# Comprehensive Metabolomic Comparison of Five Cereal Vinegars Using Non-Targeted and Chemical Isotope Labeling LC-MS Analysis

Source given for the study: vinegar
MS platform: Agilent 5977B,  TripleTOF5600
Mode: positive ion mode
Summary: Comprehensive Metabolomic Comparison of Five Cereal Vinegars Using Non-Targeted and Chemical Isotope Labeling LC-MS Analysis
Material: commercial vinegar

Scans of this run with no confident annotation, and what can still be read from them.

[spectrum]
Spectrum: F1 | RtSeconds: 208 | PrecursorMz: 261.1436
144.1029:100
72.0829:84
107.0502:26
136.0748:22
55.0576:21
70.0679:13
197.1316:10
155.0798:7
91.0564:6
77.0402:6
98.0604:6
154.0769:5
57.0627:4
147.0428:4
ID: Likely formula C11H20N2O5 ([M+H]+, ion C11H21N2O5+). Likely class: Carboxylic acids and derivatives. Estimated probability 0.78.
Peak formulas, by exact mass: 98.0604 = C5H8NO+ (loss of C6H13NO4); 107.0502 = C7H7O+ (loss of C4H14N2O4); 136.0748 = C8H10NO+ (loss of C3H11NO4); 144.1029 = C7H14NO2+ (loss of C4H7NO3)

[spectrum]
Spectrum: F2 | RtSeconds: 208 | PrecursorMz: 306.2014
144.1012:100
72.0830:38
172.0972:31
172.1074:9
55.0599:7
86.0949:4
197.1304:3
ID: Ion formula probably C13H28N3O5+. Likely class: Carboxylic acids and derivatives. Estimated probability 0.83.
Peak formulas, by exact mass: 144.1012 = C7H14NO2+ (loss of C6H14N2O3); 172.0972 = C8H14NO3+ (loss of C5H14N2O2); 172.1074 = C7H14N3O2+ (loss of C6H14O3)

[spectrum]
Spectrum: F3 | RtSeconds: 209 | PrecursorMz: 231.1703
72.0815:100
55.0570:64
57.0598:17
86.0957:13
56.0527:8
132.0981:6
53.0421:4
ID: [M+H]+ of C11H22N2O3; a weak lead is Valylleucine, CC(C)CC(NC(=O)C(N)C(C)C)C(=O)O or something close to it. The call may need more than this one scan. Estimated probability 0.51.
Peak formulas, by exact mass: 72.0815 = C4H10N+ (loss of C7H13NO3); 86.0957 = C5H12N+ (loss of C6H11NO3)
Possible structures for C11H22N2O3 [M+H]+ (probability): Valylleucine, CC(C)CC(NC(=O)C(N)C(C)C)C(=O)O: 0.38; ValylIsoleucine, CCC(C)C(NC(=O)C(N)C(C)C)C(=O)O: 0.03; none of these: 0.59

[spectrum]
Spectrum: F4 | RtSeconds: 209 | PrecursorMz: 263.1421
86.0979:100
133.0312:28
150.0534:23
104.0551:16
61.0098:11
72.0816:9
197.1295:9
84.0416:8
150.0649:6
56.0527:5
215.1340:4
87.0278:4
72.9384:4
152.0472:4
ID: Ion formula C11H23N2O3S+; adduct and structure open. A better scan would help confirm this. Much of the strong signal is not assigned to this ion.

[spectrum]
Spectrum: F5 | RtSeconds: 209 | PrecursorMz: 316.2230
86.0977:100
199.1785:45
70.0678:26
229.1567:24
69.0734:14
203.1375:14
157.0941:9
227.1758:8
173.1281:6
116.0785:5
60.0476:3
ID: Likely formula C15H29N3O4 ([M+H]+, ion C15H30N3O4+). A better scan would help confirm this. Estimated probability 0.92.
Peak formulas, by exact mass: 86.0977 = C5H12N+; 173.1281 = C8H17N2O2+ (loss of C7H13NO2); 227.1758 = C12H23N2O2+ (loss of C3H7NO2); 229.1567 = C11H21N2O3+ (loss of C4H9NO)
Possible structures for C15H29N3O4 [M+H]+ (probability): Ile-Ile-Ala, CCC(C)C(N)C(=O)NC(C(=O)NC(C)C(=O)O)C(C)CC: 0.08; Leu-Leu-Ala, CC(C)CC(N)C(=O)NC(CC(C)C)C(=O)NC(C)C(=O)O: 0.06; Ile-Leu-Ala, CCC(C)C(N)C(=O)NC(CC(C)C)C(=O)NC(C)C(=O)O: 0.05; Leu-Ile-Ala, CCC(C)C(NC(=O)C(N)CC(C)C)C(=O)NC(C)C(=O)O: 0.04; none of these: 0.77

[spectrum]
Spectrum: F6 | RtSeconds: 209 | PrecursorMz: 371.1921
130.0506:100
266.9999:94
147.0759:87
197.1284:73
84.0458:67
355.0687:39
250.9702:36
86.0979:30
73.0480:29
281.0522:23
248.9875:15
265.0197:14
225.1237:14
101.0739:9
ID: Fragments with one fitting formula: 147.0759 C5H11N2O3+, 130.0506 C5H8NO3+.

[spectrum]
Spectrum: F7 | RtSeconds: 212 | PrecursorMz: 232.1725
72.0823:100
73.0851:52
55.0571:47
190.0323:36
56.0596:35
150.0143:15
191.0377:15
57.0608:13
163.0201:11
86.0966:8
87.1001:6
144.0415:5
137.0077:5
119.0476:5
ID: Ion formula probably C11H23N2O3+. What was isolated is the M+1 isotope of that ion.

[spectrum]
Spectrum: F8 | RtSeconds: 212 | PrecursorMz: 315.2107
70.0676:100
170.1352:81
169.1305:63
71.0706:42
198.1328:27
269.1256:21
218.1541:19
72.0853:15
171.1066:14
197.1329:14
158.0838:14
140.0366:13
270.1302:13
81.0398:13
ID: Unassigned.

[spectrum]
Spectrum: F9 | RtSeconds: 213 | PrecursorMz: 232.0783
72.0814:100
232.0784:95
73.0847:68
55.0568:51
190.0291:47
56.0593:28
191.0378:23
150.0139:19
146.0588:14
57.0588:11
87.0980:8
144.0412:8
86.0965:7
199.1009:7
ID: Ion formula probably C13H14NOS+. The call may need more than this one scan.

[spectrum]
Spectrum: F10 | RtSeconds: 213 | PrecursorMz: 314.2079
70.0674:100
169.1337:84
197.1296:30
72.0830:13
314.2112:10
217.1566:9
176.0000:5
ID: Ion formula probably C15H28N3O4+. Another ion of the same compound would help confirm this. Estimated probability 0.77.
Peak formulas, by exact mass: 169.1337 = C9H17N2O+ (loss of C6H11NO3); 197.1296 = C10H17N2O2+ (loss of C5H11NO2); 217.1566 = C10H21N2O3+ (loss of C5H7NO); 314.2112 = C15H28N3O4+ precursor

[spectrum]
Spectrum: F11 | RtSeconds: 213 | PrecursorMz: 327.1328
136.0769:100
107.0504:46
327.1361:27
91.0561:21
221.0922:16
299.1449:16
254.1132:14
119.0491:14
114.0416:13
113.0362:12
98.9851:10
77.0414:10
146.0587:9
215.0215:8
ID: [M+H]+ of C18H18N2O4; probably O=C1NC(Cc2ccc(O)cc2)C(=O)NC1Cc1ccc(O)cc1 or a near isomer. Likely class: Carboxylic acids and derivatives. Estimated probability 0.76.
Peak formulas, by exact mass: 107.0504 = C7H7O+; 119.0491 = C8H7O+; 136.0769 = C8H10NO+ (loss of C10H9NO3); 221.0922 = C11H13N2O3+ (loss of C7H6O); 327.1361 = C18H19N2O4+ precursor
Possible structures for C18H18N2O4 [M+H]+ (probability): O=C1NC(Cc2ccc(O)cc2)C(=O)NC1Cc1ccc(O)cc1: 0.76; none of these: 0.24

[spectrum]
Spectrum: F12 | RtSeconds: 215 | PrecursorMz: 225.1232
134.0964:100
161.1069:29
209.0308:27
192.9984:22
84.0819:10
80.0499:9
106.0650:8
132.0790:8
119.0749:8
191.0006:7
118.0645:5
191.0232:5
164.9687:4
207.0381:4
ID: Likely formula C11H16N2O3 ([M+H]+, ion C11H17N2O3+). Estimated probability 0.81.
Peak formulas, by exact mass: 80.0499 = C5H6N+ (loss of C6H11NO3); 84.0819 = C5H10N+ (loss of C6H7NO3); 106.0650 = C7H8N+ (loss of C4H9NO3); 118.0645 = C8H8N+ (loss of C3H9NO3); 134.0964 = C9H12N+ (loss of C2H5NO3); 161.1069 = C10H13N2+ (loss of CH2O2 + H2O)

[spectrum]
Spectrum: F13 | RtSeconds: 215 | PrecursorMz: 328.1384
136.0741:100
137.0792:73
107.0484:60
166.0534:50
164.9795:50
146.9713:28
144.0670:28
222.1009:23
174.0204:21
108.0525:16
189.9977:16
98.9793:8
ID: Ion formula probably C18H19N2O4+. What was isolated is the M+1 isotope of that ion. Estimated probability 0.68.

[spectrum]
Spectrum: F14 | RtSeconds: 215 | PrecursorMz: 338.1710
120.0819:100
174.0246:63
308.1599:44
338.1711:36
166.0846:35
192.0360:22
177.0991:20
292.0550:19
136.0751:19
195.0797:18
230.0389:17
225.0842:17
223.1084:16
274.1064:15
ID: Neutral losses: CH2O to 308.1599. Fragments with one fitting formula: 120.0819 C8H10N+.

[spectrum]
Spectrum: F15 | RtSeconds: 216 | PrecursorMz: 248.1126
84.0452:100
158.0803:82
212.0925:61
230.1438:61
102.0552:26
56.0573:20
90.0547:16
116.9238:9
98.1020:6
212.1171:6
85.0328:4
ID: Likely formula C10H17NO6 ([M+H]+, ion C10H18NO6+). Estimated probability 0.76.
Peak formulas, by exact mass: 84.0452 = C4H6NO+ (loss of C6H12O5); 90.0547 = C3H8NO2+ (loss of C7H10O4); 102.0552 = C4H8NO2+ (loss of C6H10O4); 158.0803 = C7H12NO3+ (loss of C3H6O3); 212.0925 = C10H14NO4+ (loss of 2 H2O)
Possible structures for C10H17NO6 [M+H]+ (probability): 2-[(2-methylpropan-2-yl)oxycarbonylamino]pentanedioic acid, CC(C)(C)OC(=O)NC(CCC(=O)O)C(=O)O: 0.28; CC(O)C(NC(=O)C(=O)C(C)(C)CO)C(=O)O (in silico): 0.04; none of these: 0.68

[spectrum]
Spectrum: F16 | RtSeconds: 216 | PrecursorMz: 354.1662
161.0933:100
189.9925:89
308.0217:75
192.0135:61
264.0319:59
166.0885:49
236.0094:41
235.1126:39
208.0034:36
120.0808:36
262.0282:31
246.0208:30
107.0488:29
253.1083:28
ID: Ion formula probably C16H24N3O6+. Much of the strong signal is not assigned to this ion.

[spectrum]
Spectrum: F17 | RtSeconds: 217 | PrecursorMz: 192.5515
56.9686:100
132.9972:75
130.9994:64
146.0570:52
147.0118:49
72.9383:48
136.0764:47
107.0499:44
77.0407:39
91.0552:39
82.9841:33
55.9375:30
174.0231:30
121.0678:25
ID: No annotation.

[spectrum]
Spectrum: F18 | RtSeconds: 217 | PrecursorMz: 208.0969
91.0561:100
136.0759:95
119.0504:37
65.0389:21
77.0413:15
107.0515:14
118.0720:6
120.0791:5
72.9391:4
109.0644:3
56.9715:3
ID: Ion formula C11H14NO3+; adduct and structure open. Estimated probability 0.99.
Peak formulas, by exact mass: 65.0389 = C5H5+ (loss of C6H9NO3); 119.0504 = C8H7O+ (loss of C3H7NO2); 136.0759 = C8H10NO+ (loss of C3H4O2)

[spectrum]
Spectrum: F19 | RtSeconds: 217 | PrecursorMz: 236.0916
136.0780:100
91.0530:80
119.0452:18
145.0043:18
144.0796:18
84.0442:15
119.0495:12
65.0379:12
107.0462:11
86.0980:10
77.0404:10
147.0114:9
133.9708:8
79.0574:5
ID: Ion formula C12H14NO4+; adduct and structure open. A better scan would help confirm this. Much of the strong signal is not assigned to this ion.

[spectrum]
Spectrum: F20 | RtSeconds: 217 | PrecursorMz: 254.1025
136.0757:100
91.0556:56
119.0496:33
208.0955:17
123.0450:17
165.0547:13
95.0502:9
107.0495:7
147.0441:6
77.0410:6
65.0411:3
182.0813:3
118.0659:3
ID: [M+H]+ of C12H15NO5; best candidate, uncertain: N-Lactoyl-tyrosine (N-Lac-Tyr), CC(O)C(=O)NC(Cc1ccc(O)cc1)C(=O)O. Likely class: Carboxylic acids and derivatives. Estimated probability 0.65.
Peak formulas, by exact mass: 91.0556 = C7H7+ (loss of C5H9NO5); 95.0502 = C6H7O+ (loss of C6H9NO4); 107.0495 = C7H7O+ (loss of C5H9NO4); 119.0496 = C8H7O+ (loss of C4H9NO4); 123.0450 = C7H7O2+ (loss of C5H9NO3); 136.0757 = C8H10NO+ (loss of C4H6O4); 147.0441 = C9H7O2+ (loss of C3H9NO3); 165.0547 = C9H9O3+ (loss of C3H7NO2)
Possible structures for C12H15NO5 [M+H]+ (probability): N-Lactoyl-tyrosine (N-Lac-Tyr), CC(O)C(=O)NC(Cc1ccc(O)cc1)C(=O)O: 0.65; none of these: 0.35

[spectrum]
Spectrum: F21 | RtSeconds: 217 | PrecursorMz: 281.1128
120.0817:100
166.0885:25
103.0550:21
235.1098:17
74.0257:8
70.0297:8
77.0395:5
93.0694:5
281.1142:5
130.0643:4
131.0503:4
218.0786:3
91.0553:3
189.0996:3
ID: [M+H]+ of C13H16N2O5; best candidate, uncertain: beta-aspartyl-phenylalanine, NC(CC(=O)NC(Cc1ccccc1)C(=O)O)C(=O)O. Estimated probability 0.51.
Peak formulas, by exact mass: 70.0297 = C3H4NO+; 77.0395 = C6H5+; 93.0694 = C7H9+ (loss of C6H8N2O5); 103.0550 = C8H7+ (loss of C5H10N2O5); 120.0817 = C8H10N+ (loss of C5H7NO5); 130.0643 = C9H8N+ (loss of C4H9NO5); 235.1098 = C12H15N2O3+ (loss of CH2O2); 281.1142 = C13H17N2O5+ precursor
Possible structures for C13H16N2O5 [M+H]+ (probability): beta-aspartyl-phenylalanine, NC(CC(=O)NC(Cc1ccccc1)C(=O)O)C(=O)O: 0.51; Asp-Phe, NC(CC(=O)O)C(=O)NC(Cc1ccccc1)C(=O)O: 0.06; none of these: 0.43

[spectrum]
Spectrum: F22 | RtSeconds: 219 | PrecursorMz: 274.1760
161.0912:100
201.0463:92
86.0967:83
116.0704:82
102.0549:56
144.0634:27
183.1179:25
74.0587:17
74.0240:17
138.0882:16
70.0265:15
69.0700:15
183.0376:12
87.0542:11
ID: Likely formula C12H23N3O4 ([M+H]+, ion C12H24N3O4+).

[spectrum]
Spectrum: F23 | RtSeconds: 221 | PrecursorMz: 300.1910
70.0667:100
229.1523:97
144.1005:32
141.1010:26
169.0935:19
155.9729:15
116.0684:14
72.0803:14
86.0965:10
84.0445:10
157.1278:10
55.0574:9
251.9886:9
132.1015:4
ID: Ion formula probably C14H26N3O4+. A better scan would help confirm this. Much of the strong signal is not assigned to this ion.

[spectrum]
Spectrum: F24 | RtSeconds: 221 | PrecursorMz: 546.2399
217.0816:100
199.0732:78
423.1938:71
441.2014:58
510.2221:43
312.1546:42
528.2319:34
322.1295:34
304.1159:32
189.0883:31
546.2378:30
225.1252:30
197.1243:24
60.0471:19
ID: Likely formula C22H35N5O11 ([M+H]+, ion C22H36N5O11+). Estimated probability 0.79.
Peak formulas, by exact mass: 189.0883 = C7H13N2O4+; 197.1243 = C5H17N4O4+; 199.0732 = C11H9N3O+•; 217.0816 = C8H13N2O5+; 225.1252 = C11H17N2O3+; 312.1546 = C14H22N3O5+; 322.1295 = C16H20NO6+; 423.1938 = C15H29N5O9+•; 441.2014 = C19H29N4O8+ (loss of C3H7NO3); 510.2221 = C22H32N5O9+ (loss of 2 H2O); 528.2319 = C22H34N5O10+ (loss of H2O); 546.2378 = C22H36N5O11+ precursor

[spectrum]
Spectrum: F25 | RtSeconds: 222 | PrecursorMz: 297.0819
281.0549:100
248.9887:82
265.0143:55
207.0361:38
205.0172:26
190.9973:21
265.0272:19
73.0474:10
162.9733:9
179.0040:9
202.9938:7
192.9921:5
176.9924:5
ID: Reads as siloxane background ion. Estimated probability 0.95.

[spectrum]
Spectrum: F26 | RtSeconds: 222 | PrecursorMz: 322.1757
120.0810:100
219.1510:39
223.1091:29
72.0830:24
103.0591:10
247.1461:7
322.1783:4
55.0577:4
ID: [M+H]+ of C16H23N3O4; probably Val-Phe-Gly, CC(C)C(N)C(=O)NC(Cc1ccccc1)C(=O)NCC(=O)O or a near isomer. Likely class: Polypeptides. Estimated probability 0.77.
Peak formulas, by exact mass: 120.0810 = C8H10N+; 219.1510 = C13H19N2O+ (loss of C3H5NO3); 223.1091 = C11H15N2O3+ (loss of C5H9NO); 247.1461 = C14H19N2O2+ (loss of C2H5NO2); 322.1783 = C16H24N3O4+ precursor
Possible structures for C16H23N3O4 [M+H]+ (probability): Val-Phe-Gly, CC(C)C(N)C(=O)NC(Cc1ccccc1)C(=O)NCC(=O)O: 0.77; none of these: 0.23

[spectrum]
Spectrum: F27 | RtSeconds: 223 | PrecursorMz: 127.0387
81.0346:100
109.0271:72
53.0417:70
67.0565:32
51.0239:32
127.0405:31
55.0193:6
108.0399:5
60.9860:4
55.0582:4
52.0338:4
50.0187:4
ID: Ion formula probably C6H7O3+. May be an in-source fragment.

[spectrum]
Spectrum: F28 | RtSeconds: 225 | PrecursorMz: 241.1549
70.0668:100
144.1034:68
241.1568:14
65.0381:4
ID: Ion formula C12H21N2O3+; adduct and structure open. A better scan would help confirm this. Much of the strong signal is not assigned to this ion.

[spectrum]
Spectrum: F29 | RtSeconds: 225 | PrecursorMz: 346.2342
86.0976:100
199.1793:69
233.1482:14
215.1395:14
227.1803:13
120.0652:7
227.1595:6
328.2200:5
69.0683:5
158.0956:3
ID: Likely formula C16H31N3O5 ([M+H]+, ion C16H32N3O5+). Likely class: Polypeptides. A better scan would help confirm this. Estimated probability 0.93.
Peak formulas, by exact mass: 86.0976 = C5H12N+; 120.0652 = C4H10NO3+; 215.1395 = C10H19N2O3+ (loss of C6H13NO2)
